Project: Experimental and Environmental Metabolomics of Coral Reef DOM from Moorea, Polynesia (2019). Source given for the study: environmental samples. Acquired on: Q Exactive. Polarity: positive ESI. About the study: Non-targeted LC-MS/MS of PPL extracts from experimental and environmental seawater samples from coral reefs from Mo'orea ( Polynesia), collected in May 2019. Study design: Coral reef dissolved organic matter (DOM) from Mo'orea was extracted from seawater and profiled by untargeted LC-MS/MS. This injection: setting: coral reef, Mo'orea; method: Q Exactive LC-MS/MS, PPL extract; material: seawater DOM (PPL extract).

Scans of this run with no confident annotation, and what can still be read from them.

{"id": "F1", "parentMz": 407.3367, "rtSec": 659, "Mz": [89.0598, 133.0860, 149.0235, 85.1014, 239.1490, 163.1118, 389.2925, 81.0701, 177.1130, 95.0855, 126.0919, 97.1015, 83.0860, 111.1173, 144.1025, 107.0859, 151.0972, 109.1017, 123.1172, 121.1018, 235.1703, 93.0700, 105.0704, 195.1230, 217.1602, 251.0477, 147.1176, 85.0652, 135.1175, 137.0964, 119.0857, 173.1328, 98.0968, 149.1330, 161.1335, 167.0345], "RelativeIntensity": [1000, 486, 205, 185, 120, 88, 72, 64, 57, 51, 48, 45, 44, 44, 42, 40, 39, 39, 33, 31, 29, 28, 28, 28, 27, 27, 26, 25, 24, 23, 23, 22, 22, 21, 20, 20], "assignment": ["", "", "", "C6H13+", "C10H23O6+", "C11H15O+", "", "C6H9+", "", "C7H11+", "", "C7H13+", "C6H11+", "C8H15+", "", "", "", "", "", "", "", "", "", "", "", "", "", "", "", "", "", "", "", "", "", ""]}
[M+H]+ of C22H46O6; a weak lead is Laureth-5, CCCCCCCCCCCCOCCOCCOCCOCCOCCO or something close to it. Likely class: Organooxygen compounds. Estimated probability 0.59.
Ranked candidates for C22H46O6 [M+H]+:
Laureth-5, CCCCCCCCCCCCOCCOCCOCCOCCOCCO 0.27
CCCCCCCCC(C)CCOCCOCCOCCOCCOCCO 0.04
none of these 0.69

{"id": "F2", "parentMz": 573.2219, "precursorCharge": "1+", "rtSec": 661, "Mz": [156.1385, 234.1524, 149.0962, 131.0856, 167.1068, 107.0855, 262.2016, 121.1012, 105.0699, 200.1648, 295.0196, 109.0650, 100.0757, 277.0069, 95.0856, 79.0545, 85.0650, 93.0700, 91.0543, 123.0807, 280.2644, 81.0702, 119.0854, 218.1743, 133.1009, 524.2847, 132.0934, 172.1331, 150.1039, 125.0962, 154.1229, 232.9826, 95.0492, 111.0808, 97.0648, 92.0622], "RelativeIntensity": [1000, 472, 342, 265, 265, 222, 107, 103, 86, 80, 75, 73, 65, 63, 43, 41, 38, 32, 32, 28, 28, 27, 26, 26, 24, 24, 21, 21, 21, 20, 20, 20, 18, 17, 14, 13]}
Low-mass fragments fit 167.1068 C10H15O2+, 156.1385 C9H18NO+, 149.0962 C10H13O+, 131.0856 C10H11+, 121.1012 C9H13+, 109.0650 C7H9O+, 107.0855 C8H11+, 105.0699 C8H9+, 100.0757 C5H10NO+. Candidate ion formulas, none certain: C24H37N4O10S+ (100% of fragment height). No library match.

{"id": "F3", "parentMz": 350.3267, "precursorCharge": "1+", "rtSec": 662, "Mz": [151.0966, 89.0598, 85.1014, 133.0860, 333.3004, 107.0704, 133.1009, 93.0699, 168.1380, 99.1169, 200.2010, 305.2481, 114.0914, 113.1325, 332.2375], "RelativeIntensity": [1000, 660, 270, 176, 113, 47, 40, 32, 29, 20, 19, 14, 13, 13, 10], "assignment": ["C6H15O4+", "", "C6H13+", "", "C19H41O4+ (loss of NH3)", "C4H11O3+", "C10H13+", "", "", "", "", "", "", "", ""]}
[M+NH4]+ of C19H40O4; a weak lead is 2-[2-(2-tridecoxyethoxy)ethoxy]ethanol, CCCCCCCCCCCCCOCCOCCOCCO or something close to it. Estimated probability 0.57.
Ranked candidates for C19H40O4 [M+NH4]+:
2-[2-(2-tridecoxyethoxy)ethoxy]ethanol, CCCCCCCCCCCCCOCCOCCOCCO 0.57
none of these 0.43

{"id": "F4", "parentMz": 509.4313, "rtSec": 663, "Mz": [85.0650, 167.1068, 149.0963, 166.1228, 121.1013, 107.0856, 139.1119, 428.3532, 446.3639, 131.0858, 148.1119, 109.0649, 95.0856, 125.0963, 280.2635, 81.0701, 185.1177, 263.2368, 93.0701, 123.0805, 109.1011, 228.1961, 84.0809, 364.2577, 133.1015, 79.0544, 108.0815, 154.1231, 97.1015, 147.1163, 123.1171, 91.0544, 381.3304, 245.2265, 151.1120, 105.0701], "RelativeIntensity": [1000, 846, 575, 571, 432, 229, 204, 180, 154, 144, 139, 128, 127, 125, 103, 95, 80, 70, 68, 62, 61, 52, 50, 49, 48, 45, 44, 42, 41, 41, 39, 38, 37, 36, 34, 34], "assignment": ["C5H9O+", "C10H15O2+", "C10H13O+", "C10H16NO+", "C9H13+", "C8H11+", "C9H15O+", "C28H46NO2+ (loss of C2H11NO2)", "C28H48NO3+ (loss of C2H9NO)", "C10H11+", "C10H14N+", "C7H9O+", "C7H11+", "C8H13O+", "C18H34NO+", "C6H9+", "C10H17O3+", "C18H31O+", "C7H9+", "C8H11O+", "C8H13+", "C13H26NO2+", "C5H10N+", "", "C10H13+", "C6H7+", "C7H10N+", "C9H16NO+", "C7H13+", "C11H15+", "", "", "", "", "", ""]}
Ion formula probably C30H57N2O4+. Estimated probability 0.82.

{"id": "F5", "parentMz": 278.2480, "precursorCharge": "1+", "rtSec": 663, "Mz": [95.0856, 81.0701, 261.2216, 174.1490, 109.1013, 243.2111, 93.0700, 107.0856, 121.1012, 135.1170, 123.1169, 278.2474, 156.1386, 149.1326, 163.1482, 145.1013, 173.1326, 131.0856, 177.1638, 137.1325, 79.0545, 83.0857, 187.1487, 147.1171, 161.1324, 159.1169, 133.1016, 119.0854, 98.0965, 91.0543, 97.1010, 114.0914, 100.0757, 105.0700, 236.1488, 151.1482], "RelativeIntensity": [1000, 884, 742, 533, 504, 472, 362, 332, 325, 321, 320, 296, 292, 260, 230, 196, 194, 193, 185, 182, 177, 155, 155, 153, 146, 140, 139, 111, 108, 103, 99, 96, 87, 85, 82, 80], "assignment": ["C7H11+", "C6H9+", "C18H29O+ (loss of NH3)", "", "C8H13+", "C18H27+ (loss of H2O + NH3)", "C7H9+", "C8H11+", "C9H13+", "C10H15+", "C9H15+", "precursor", "C9H18NO+", "C11H17+", "C12H19+", "C11H13+", "", "C10H11+", "C13H21+", "C10H17+", "C6H7+", "C6H11+", "", "C11H15+", "C12H17+", "", "C10H13+", "C9H11+", "C6H12N+", "C7H7+", "C7H13+", "C6H12NO+", "C5H10NO+", "C8H9+", "", "C11H19+"]}
A weak lead: FA 18:3 amide, C18H31NO, [M+H]+. Estimated probability 0.56.

{"id": "F6", "parentMz": 420.3324, "precursorCharge": "1+", "rtSec": 664, "Mz": [199.1328, 183.1380, 327.2530, 103.0753, 109.1012, 259.1904, 127.1117, 129.1273, 111.1168, 277.2009, 275.1852, 283.2268, 140.1069, 94.0651, 173.1173, 95.0855, 220.1695, 158.1175, 139.1116, 155.1067, 81.0700, 121.0860], "RelativeIntensity": [1000, 160, 134, 129, 83, 70, 56, 45, 43, 35, 27, 27, 23, 22, 21, 18, 17, 16, 16, 14, 12, 11], "assignment": ["C11H19O3+", "C11H19O2+", "C19H35O4+ (loss of C3H11NO2)", "C5H11O2+", "C8H13+", "C14H27O4+", "C8H15O+", "C8H17O+", "C8H15+", "", "", "", "", "", "", "", "", "", "", "", "", ""]}
[M+NH4]+ of C22H42O6; a weak lead is Bis(2-butoxyethyl) decanedioate, CCCCOCCOC(=O)CCCCCCCCC(=O)OCCOCCCC or something close to it. Estimated probability 0.56.

{"id": "F7", "parentMz": 448.3635, "precursorCharge": "1+", "rtSec": 664, "Mz": [199.1329, 186.1488, 89.0598, 154.1231, 109.1012, 107.0857, 133.0860, 200.1364, 133.1011, 81.0701, 95.0853, 327.2531, 151.1117, 103.0754, 93.0702, 183.1384, 168.1385, 127.1126, 121.1021, 85.0655, 119.0864, 177.1130, 151.0765, 83.0861, 147.1176, 123.1176, 161.1335, 109.0655, 105.0705, 114.0922, 135.1179, 149.0970, 123.0809, 201.1403, 137.0966, 430.3575], "RelativeIntensity": [1000, 459, 302, 230, 224, 212, 181, 181, 169, 149, 144, 127, 125, 123, 116, 108, 107, 105, 100, 90, 84, 80, 78, 76, 74, 73, 69, 69, 68, 68, 65, 60, 60, 60, 57, 54], "assignment": ["C11H19O3+", "C10H20NO2+", "", "C9H16NO+", "C8H13+", "C8H11+", "", "", "C10H13+", "C6H9+", "C7H11+", "", "C10H15O+", "C5H11O2+", "C7H9+", "C11H19O2+", "C10H18NO+", "C8H15O+", "C9H13+", "C5H9O+", "C9H11+", "", "", "C6H11+", "C11H15+", "C9H15+", "C12H17+", "C7H9O+", "C8H9+", "", "C10H15+", "C10H13O+", "C8H11O+", "", "C9H13O+", ""]}
Ion formula C24H50NO6+; adduct and structure open. This scan alone may not settle the call. Estimated probability 0.95.

{"id": "F8", "parentMz": 658.5102, "precursorCharge": "1+", "rtSec": 665, "Mz": [89.0598, 133.0860, 459.2805, 177.1123, 87.0442, 221.1387, 658.5087, 283.1750, 131.0703, 415.2548, 299.0630, 355.0690, 371.2266, 239.1481, 175.0969, 117.0908, 327.2019, 309.1907, 107.0703], "RelativeIntensity": [1000, 773, 260, 243, 69, 48, 38, 33, 32, 25, 23, 22, 21, 19, 17, 17, 16, 12, 11], "assignment": ["C4H9O2+", "C6H13O3+", "C20H43O11+", "C8H17O4+", "C4H7O2+", "C10H21O5+", "precursor", "", "", "", "", "", "", "", "", "", "", "", ""]}
Ion C33H72NO11+, likely [M+NH4]+ of C33H68O11; structure open. Estimated probability 0.78.
Ranked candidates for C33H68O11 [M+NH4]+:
C13-Alcohol-10-ethoxylate, CCCCCCCCCCCCCOCCOCCOCCOCCOCCOCCOCCOCCOCCOCCO 0.23
CCCCCCCCCCCC(C)OCCOCCOCCOCCOCCOCCOCCOCCOCCOCCO 0.20
CC(C)CCCCCCCCCCOCCOCCOCCOCCOCCOCCOCCOCCOCCOCCO 0.05
none of these 0.52

{"id": "F9", "parentMz": 438.3579, "precursorCharge": "1+", "rtSec": 665, "Mz": [221.1538, 239.1663, 113.0597, 95.0492, 89.0598, 133.0860, 121.1012, 203.1431, 85.1013, 156.1385, 421.3526, 185.1325, 145.1012, 177.1124, 163.1118, 109.1012, 127.1118, 161.1325, 119.0855, 159.1168, 107.0855, 131.1067, 87.0442, 151.0966, 147.0807, 229.2160, 149.0963, 234.1522, 287.2584, 195.1225, 95.0855, 105.0699, 165.0910, 161.0961, 85.0650, 83.0857], "RelativeIntensity": [1000, 975, 831, 820, 573, 346, 211, 180, 142, 103, 102, 95, 61, 59, 46, 43, 43, 41, 39, 37, 33, 31, 31, 30, 28, 28, 27, 25, 24, 23, 22, 22, 22, 21, 20, 19], "assignment": ["C14H21O2+", "C17H21N+•", "C6H9O2+", "C6H7O+", "", "", "C9H13+", "C14H19O+", "C6H13+", "C9H18NO+", "", "C14H17+", "C11H13+", "", "C11H15O+", "C8H13+", "C8H15O+", "C12H17+", "", "", "", "", "", "", "", "", "", "", "", "", "", "", "", "", "", ""]}
Ion formula probably C26H48NO4+. Estimated probability 0.66.

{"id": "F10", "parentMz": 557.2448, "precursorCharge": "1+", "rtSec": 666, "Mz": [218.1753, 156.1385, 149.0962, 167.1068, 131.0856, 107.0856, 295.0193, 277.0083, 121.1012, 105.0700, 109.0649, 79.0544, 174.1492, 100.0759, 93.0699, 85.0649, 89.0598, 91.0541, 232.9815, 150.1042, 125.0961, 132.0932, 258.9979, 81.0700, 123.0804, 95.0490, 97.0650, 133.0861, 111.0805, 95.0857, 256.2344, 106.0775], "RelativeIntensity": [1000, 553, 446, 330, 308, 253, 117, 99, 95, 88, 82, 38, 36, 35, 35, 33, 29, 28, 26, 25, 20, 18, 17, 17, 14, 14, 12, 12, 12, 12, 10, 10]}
Low-mass fragments fit 167.1068 C10H15O2+, 156.1385 C9H18NO+, 149.0962 C10H13O+, 131.0856 C10H11+, 121.1012 C9H13+, 109.0649 C7H9O+, 107.0856 C8H11+, 105.0700 C8H9+. Candidate ion formulas, none certain: C24H37N4O11+ (93% of fragment height). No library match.

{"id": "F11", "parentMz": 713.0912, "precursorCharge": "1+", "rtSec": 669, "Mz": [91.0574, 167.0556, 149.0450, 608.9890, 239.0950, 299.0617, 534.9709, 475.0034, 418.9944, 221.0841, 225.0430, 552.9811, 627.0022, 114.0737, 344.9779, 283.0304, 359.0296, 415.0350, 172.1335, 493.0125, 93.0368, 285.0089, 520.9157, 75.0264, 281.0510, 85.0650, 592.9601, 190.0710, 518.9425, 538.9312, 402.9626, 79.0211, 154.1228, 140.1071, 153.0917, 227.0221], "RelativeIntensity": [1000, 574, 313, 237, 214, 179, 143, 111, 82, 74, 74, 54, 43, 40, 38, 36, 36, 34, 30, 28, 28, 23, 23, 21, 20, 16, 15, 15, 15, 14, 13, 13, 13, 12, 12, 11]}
Likely siloxane background ion. Estimated probability 0.95.

{"id": "F12", "parentMz": 378.3579, "precursorCharge": "1+", "rtSec": 670, "Mz": [224.1647, 250.1803, 140.1071, 95.0856, 114.0914, 242.1753, 206.1541, 93.0700, 89.0598, 111.1168, 152.1072, 151.0966, 137.0963, 81.0701, 126.0915, 129.1275, 96.0808, 329.2109, 232.1694, 111.0805, 85.1012, 119.0854, 234.1851, 268.1899, 133.0859, 255.2325, 208.1691, 112.1121, 91.0543, 83.0856, 129.0182, 195.1228, 121.1012, 137.1324, 109.1012, 191.1064], "RelativeIntensity": [1000, 626, 478, 467, 442, 332, 329, 297, 285, 275, 250, 247, 195, 170, 160, 149, 141, 110, 97, 94, 85, 85, 81, 77, 74, 63, 57, 51, 49, 45, 44, 43, 42, 42, 40, 39], "assignment": ["", "", "", "C7H11+", "", "", "", "C7H9+", "", "C8H15+", "", "C6H15O4+", "C9H13O+", "C6H9+", "", "C8H17O+", "", "", "", "C7H11O+", "C6H13+", "C9H11+", "", "", "", "", "", "", "C7H7+", "C6H11+", "", "", "C9H13+", "C10H17+", "C8H13+", ""]}
Ion formula C21H48NO4+; adduct and structure open. This scan alone may not settle the call. Estimated probability 0.97.

{"id": "F13", "parentMz": 456.3684, "precursorCharge": "1+", "rtSec": 671, "Mz": [306.2794, 86.0602, 456.3690, 229.1799, 192.1231, 87.0442, 89.0598, 175.0968, 133.0860, 109.1013, 280.2639, 95.0856, 81.0702, 309.2797, 263.2375, 83.0858, 97.1014, 245.2275, 107.0857, 135.1169, 121.1010, 173.1181, 123.1169, 93.0703, 85.1015, 147.1174, 172.1342, 133.1020, 149.1331, 155.1076, 350.3063, 105.0704, 85.0654, 119.0858, 114.0919, 161.1330], "RelativeIntensity": [1000, 523, 459, 367, 320, 317, 313, 297, 149, 148, 136, 130, 129, 114, 76, 64, 63, 57, 56, 55, 54, 54, 54, 52, 51, 48, 48, 47, 45, 43, 42, 41, 38, 36, 36, 35], "assignment": ["C20H36NO+", "C4H8NO+", "precursor", "C13H25O3+", "C8H18NO4+", "C4H7O2+", "", "C8H15O4+", "", "C8H13+", "C18H34NO+", "C7H11+", "C6H9+", "C20H37O2+", "C18H31O+", "C6H11+", "C7H13+", "C18H29+", "C8H11+", "C10H15+", "C9H13+", "C9H17O3+", "C9H15+", "C7H9+", "C6H13+", "C11H15+", "C9H18NO2+", "C10H13+", "C11H17+", "C9H15O2+", "C22H40NO2+", "C8H9+", "", "", "", ""]}
Ion C26H50NO5+, likely [M+H]+ of C26H49NO5; structure open. Estimated probability 0.71.

{"id": "F14", "parentMz": 507.4156, "precursorCharge": "1+", "rtSec": 672, "Mz": [130.0863, 112.0757, 208.1332, 226.1438, 96.0808, 394.3316, 114.0913, 191.1066, 84.0809, 95.0491, 149.0597, 113.0596, 190.1226, 376.3212, 94.0651], "RelativeIntensity": [1000, 795, 551, 294, 224, 94, 67, 49, 40, 36, 33, 23, 22, 16, 11], "assignment": ["C6H12NO2+", "C6H10NO+", "C12H18NO2+", "C12H20NO3+", "C6H10N+", "C24H44NO3+", "C6H12NO+", "C12H15O2+", "C5H10N+", "", "", "", "", "", ""]}
Ion formula probably C30H55N2O4+. This scan alone may not settle the call. Estimated probability 0.76.

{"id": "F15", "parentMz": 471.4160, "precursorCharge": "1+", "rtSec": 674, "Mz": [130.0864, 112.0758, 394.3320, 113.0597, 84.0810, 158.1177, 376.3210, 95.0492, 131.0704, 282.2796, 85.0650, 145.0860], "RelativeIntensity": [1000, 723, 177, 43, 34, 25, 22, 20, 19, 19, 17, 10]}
Candidate ion formulas, none certain: C27H55N2O4+ (100% of fragment height). The first would be C27H54N2O4 as [M+H]+. If C27H55N2O4+: fragment formulas: 394.3320 C24H44NO3+, 130.0864 C6H12NO2+, 113.0597 C6H9O2+, 112.0758 C6H10NO+. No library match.
